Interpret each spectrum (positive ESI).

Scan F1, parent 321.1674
m/z=59.0498 intensity=3.7 label=C3H7O+
m/z=67.0548 intensity=5.1 label=C5H7+
m/z=69.0706 intensity=31.4 label=C5H9+
m/z=69.9049 intensity=14.6
m/z=79.0547 intensity=13.6 label=C6H7+
m/z=81.0703 intensity=5.4 label=C6H9+
m/z=85.0648 intensity=3.8 label=C5H9O+
m/z=91.0545 intensity=4.8 label=C7H7+
m/z=93.0703 intensity=4.1 label=C7H9+
m/z=97.0652 intensity=25.9 label=C6H9O+
m/z=105.0698 intensity=3.9 label=C8H9+
m/z=109.0649 intensity=5.2 label=C7H9O+
m/z=115.0755 intensity=58.1 label=C6H11O2+
m/z=125.0598 intensity=10.4 label=C7H9O2+
m/z=131.0856 intensity=4.2 label=C10H11+
m/z=133.1010 intensity=3.7 label=C10H13+
m/z=303.1559 intensity=4.1
m/z=321.1665 intensity=100.0 label=C16H26NaO5+ precursor
Assignment: Best ion formula, uncertain: C16H26NaO5+. This scan alone may not settle the call. Retention 144 s.

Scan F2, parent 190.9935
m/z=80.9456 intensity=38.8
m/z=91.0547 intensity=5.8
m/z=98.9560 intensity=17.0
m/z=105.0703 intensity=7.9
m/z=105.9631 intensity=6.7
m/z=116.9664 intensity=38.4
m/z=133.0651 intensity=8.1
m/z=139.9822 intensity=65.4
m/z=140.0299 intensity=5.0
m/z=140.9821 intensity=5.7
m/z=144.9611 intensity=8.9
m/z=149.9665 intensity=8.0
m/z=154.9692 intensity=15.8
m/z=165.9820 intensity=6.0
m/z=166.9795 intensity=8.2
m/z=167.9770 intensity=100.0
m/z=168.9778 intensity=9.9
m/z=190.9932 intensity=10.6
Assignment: Reads as inorganic or metal-containing ion. Retention 142 s.

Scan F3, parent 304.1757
m/z=67.0549 intensity=1.0
m/z=69.0341 intensity=10.5 label=C4H5O+ (*C(=O)C(=C)C)
m/z=69.0705 intensity=1.7
m/z=70.0715 intensity=1.9
m/z=81.0705 intensity=2.2
m/z=84.9602 intensity=2.1
m/z=90.9769 intensity=2.1
m/z=95.0859 intensity=2.4
m/z=97.0651 intensity=1.0
m/z=113.0600 intensity=100.0 label=C6H9O2+ (*CCOC(=O)C(=C)C)
m/z=114.0633 intensity=6.0
m/z=115.0754 intensity=2.2
m/z=168.9912 intensity=2.7
m/z=175.0013 intensity=1.7
m/z=180.8882 intensity=1.6
Assignment: Likely C=C(C)C(=O)OCCOCCOCCOC(=O)C(=C)C (C14H22O6, [M+NH4]+). Likely class: Carboxylic acids and derivatives. Retention 143 s.
Ranked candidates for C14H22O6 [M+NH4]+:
- C=C(C)C(=O)OCCOCCOCCOC(=O)C(=C)C, p=73%
- none of these, p=27%

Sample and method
Organism or sample type: Mus musculus
Instrument: Q Exactive
Preparation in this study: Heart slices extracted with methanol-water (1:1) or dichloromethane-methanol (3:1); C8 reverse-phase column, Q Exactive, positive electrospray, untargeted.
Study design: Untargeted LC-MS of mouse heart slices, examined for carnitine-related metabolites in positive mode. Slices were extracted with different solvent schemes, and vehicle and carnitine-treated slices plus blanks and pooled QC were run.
Method: C8 column, positive mode, Q Exactive
Extract: methanol-water (1:1)
Latitude and longitude as deposited: 35.19 N, 97.44 W
Material: heart slices
Study: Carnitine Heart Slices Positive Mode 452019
